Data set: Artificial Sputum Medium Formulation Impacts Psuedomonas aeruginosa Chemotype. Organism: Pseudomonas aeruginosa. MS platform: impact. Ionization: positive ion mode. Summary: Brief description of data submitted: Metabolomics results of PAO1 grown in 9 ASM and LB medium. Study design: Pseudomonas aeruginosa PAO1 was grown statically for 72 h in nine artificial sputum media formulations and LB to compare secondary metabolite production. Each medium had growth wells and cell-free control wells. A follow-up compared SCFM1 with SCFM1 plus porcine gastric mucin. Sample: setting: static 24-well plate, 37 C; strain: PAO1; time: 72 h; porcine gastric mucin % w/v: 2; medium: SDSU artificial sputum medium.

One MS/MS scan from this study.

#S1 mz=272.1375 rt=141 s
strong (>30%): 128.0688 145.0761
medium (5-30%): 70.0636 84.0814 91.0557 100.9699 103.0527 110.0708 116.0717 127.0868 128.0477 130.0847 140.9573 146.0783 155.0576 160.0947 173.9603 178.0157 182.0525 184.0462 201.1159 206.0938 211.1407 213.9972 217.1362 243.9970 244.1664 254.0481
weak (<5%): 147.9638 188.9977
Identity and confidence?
Ion C15H18N3O2+, likely [M+H]+ of C15H17N3O2; structure open.
Assigned peaks: 145.0761: C9H9N2+ loss of C6H9NO2; 130.0847: C6H12NO2+ loss of C9H6N2; 127.0868: C6H11N2O+ loss of C9H7NO; 110.0708: C5H8N3+ loss of C10H10O2; 103.0527: C8H7+ loss of C7H11N3O2
